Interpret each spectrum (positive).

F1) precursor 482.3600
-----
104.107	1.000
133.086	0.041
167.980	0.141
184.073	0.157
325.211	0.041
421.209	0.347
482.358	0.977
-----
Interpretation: Likely the lipid LPC O-16:0 (C24H52NO6P, [M+H]+). Confidence 0.77. tR 8.5 min.
Peaks: m/z 104.107 C5H14NO+ | m/z 184.073 C5H15NO4P+ | m/z 482.358 precursor

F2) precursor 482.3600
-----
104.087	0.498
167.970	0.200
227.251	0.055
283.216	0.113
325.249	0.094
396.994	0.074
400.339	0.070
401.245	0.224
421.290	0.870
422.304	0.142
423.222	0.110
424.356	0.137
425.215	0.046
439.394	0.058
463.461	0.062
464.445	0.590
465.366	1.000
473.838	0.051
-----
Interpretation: The ion is C24H53NO6P+. A better scan would help confirm this. Much of the strong signal is not assigned to this ion. tR 8.5 min.

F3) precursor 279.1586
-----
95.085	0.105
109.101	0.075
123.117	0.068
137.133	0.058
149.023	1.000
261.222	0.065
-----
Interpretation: C16H23O4+; most likely C16H22O4 as [M+H]+. No structure assigned. Likely class: Benzene and substituted derivatives. Confidence 0.96. tR 8.6 min.
Peaks: m/z 95.085 C7H11+ | m/z 109.101 C8H13+ | m/z 123.117 C9H15+ | m/z 137.133 C10H17+ | m/z 149.023 C8H5O3+
Structure candidates for C16H22O4 [M+H]+, most likely first: Dibutyl phthalate, CCCCOC(=O)c1ccccc1C(=O)OCCCC (30%) | Diisobutyl phthalate, CC(C)COC(=O)c1ccccc1C(=O)OCC(C)C (7%) | MEHP, CCCCC(CC)COC(=O)c1ccccc1C(=O)O (5%) | none of these (58%)

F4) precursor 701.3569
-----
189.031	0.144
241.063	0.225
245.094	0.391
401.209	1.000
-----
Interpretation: Best ion formula, uncertain: C35H59O10P2+. Confidence 0.75. tR 8.7 min.
Peaks: m/z 189.031 C7H10O4P+ | m/z 241.063 C11H14O4P+ | m/z 245.094 C11H18O4P+ | m/z 401.209 C20H34O6P+

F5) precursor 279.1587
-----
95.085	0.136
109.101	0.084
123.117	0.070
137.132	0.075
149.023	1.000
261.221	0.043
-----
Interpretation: [M+H]+ of C16H22O4; a weak lead is Dibutyl phthalate, CCCCOC(=O)c1ccccc1C(=O)OCCCC or something close to it. Likely class: Benzene and substituted derivatives. Confidence 0.50. tR 8.7 min.
Peaks: m/z 95.085 C7H11+ | m/z 109.101 C8H13+ | m/z 123.117 C9H15+ | m/z 137.132 C10H17+ | m/z 149.023 C8H5O3+
Structure candidates for C16H22O4 [M+H]+, most likely first: Dibutyl phthalate, CCCCOC(=O)c1ccccc1C(=O)OCCCC (50%) | Diisobutyl phthalate, CC(C)COC(=O)c1ccccc1C(=O)OCC(C)C (7%) | MEHP, CCCCC(CC)COC(=O)c1ccccc1C(=O)O (5%) | none of these (38%)

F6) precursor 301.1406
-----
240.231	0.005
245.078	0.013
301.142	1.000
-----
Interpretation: C16H22NaO4+; most likely C16H22O4 as [M+Na]+. No structure assigned. A better scan would help confirm this. Confidence 0.72. tR 8.9 min.
Peaks: m/z 245.078 C12H14NaO4+ | m/z 301.142 precursor
Structure candidates for C16H22O4 [M+Na]+, most likely first: Dibutyl phthalate, CCCCOC(=O)c1ccccc1C(=O)OCCCC (31%) | none of these (69%)

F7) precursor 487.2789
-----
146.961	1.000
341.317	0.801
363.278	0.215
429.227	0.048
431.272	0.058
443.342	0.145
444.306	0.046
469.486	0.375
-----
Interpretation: Best ion formula, uncertain: C23H45NaO7P+. A better scan would help confirm this. tR 8.9 min.

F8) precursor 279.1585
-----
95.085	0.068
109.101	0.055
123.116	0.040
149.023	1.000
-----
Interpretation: [M+H]+ of C16H22O4; a weak lead is Dibutyl phthalate, CCCCOC(=O)c1ccccc1C(=O)OCCCC or something close to it. Likely class: Benzene and substituted derivatives. Confidence 0.52. tR 9.0 min.
Peaks: m/z 95.085 C7H11+ | m/z 109.101 C8H13+ | m/z 123.116 C9H15+ | m/z 149.023 C8H5O3+
Structure candidates for C16H22O4 [M+H]+, most likely first: Dibutyl phthalate, CCCCOC(=O)c1ccccc1C(=O)OCCCC (52%) | Diisobutyl phthalate, CC(C)COC(=O)c1ccccc1C(=O)OCC(C)C (7%) | MEHP, CCCCC(CC)COC(=O)c1ccccc1C(=O)O (5%) | none of these (36%)

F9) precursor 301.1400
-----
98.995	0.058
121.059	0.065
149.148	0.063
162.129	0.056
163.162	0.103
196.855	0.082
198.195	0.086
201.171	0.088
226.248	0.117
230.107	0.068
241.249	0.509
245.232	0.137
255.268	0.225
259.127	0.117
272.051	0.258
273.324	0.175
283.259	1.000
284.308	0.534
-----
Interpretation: Best ion formula, uncertain: C16H22NaO4+. A better scan would help confirm this. Much of the strong signal is not assigned to this ion. tR 9.0 min.

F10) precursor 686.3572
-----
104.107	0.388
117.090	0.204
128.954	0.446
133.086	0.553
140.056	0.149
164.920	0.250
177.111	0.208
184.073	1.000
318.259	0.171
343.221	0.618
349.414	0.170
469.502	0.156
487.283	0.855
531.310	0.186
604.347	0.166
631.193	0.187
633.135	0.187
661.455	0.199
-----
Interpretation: By mass alone: 133.086 C6H13O3+, 104.107 C5H14NO+. Commonly read as 133.086 (polyethylene glycol unit), 104.107 (choline), though other structures fit. No confident formula. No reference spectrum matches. tR 9.1 min.

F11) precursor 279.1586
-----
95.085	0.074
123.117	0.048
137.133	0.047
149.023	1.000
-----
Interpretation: [M+H]+ of C16H22O4; a weak lead is Dibutyl phthalate, CCCCOC(=O)c1ccccc1C(=O)OCCCC or something close to it. Likely class: Benzene and substituted derivatives. Confidence 0.51. tR 9.1 min.
Peaks: m/z 95.085 C7H11+ | m/z 123.117 C9H15+ | m/z 137.133 C10H17+ | m/z 149.023 C8H5O3+
Structure candidates for C16H22O4 [M+H]+, most likely first: Dibutyl phthalate, CCCCOC(=O)c1ccccc1C(=O)OCCCC (51%) | Diisobutyl phthalate, CC(C)COC(=O)c1ccccc1C(=O)OCC(C)C (7%) | MEHP, CCCCC(CC)COC(=O)c1ccccc1C(=O)O (5%) | none of these (37%)

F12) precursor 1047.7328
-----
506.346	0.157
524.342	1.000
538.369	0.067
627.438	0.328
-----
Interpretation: The ion is C52H109N2O14P2+. A better scan would help confirm this. Much of the strong signal is not assigned to this ion. tR 9.2 min.

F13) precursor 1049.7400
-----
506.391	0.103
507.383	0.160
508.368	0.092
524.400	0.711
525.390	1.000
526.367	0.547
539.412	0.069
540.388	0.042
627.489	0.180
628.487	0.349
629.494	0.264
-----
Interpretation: The ion is C52H109N2O14P2+. The selected precursor is its M+2 isotope peak. tR 9.2 min.

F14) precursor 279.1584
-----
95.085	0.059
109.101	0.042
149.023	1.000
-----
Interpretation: [M+H]+ of C16H22O4; a weak lead is Dibutyl phthalate, CCCCOC(=O)c1ccccc1C(=O)OCCCC or something close to it. Likely class: Benzene and substituted derivatives. Confidence 0.51. tR 9.3 min.
Peaks: m/z 95.085 C7H11+ | m/z 109.101 C8H13+ | m/z 149.023 C8H5O3+
Structure candidates for C16H22O4 [M+H]+, most likely first: Dibutyl phthalate, CCCCOC(=O)c1ccccc1C(=O)OCCCC (51%) | Diisobutyl phthalate, CC(C)COC(=O)c1ccccc1C(=O)OCC(C)C (7%) | MEHP, CCCCC(CC)COC(=O)c1ccccc1C(=O)O (5%) | none of these (37%)

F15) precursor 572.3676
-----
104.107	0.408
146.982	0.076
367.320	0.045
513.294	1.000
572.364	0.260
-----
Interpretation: C28H56NNaO7P+; most likely C28H56NO7P as [M+Na]+. No structure assigned. Likely class: Glycerophospholipids. Confidence 0.96. tR 9.4 min.
Peaks: m/z 104.107 C5H14NO+ | m/z 146.982 C2H5NaO4P+ | m/z 367.320 C23H43O3+ | m/z 513.294 C25H47NaO7P+ | m/z 572.364 precursor

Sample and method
Organism or sample type: Homo sapiens
MS platform: LTQ Velos ETD
Sample: clinical group: undiagnosed disease network participant (proband or relative); material: blood plasma; method: LC-MS/MS lipidomics positive mode
Data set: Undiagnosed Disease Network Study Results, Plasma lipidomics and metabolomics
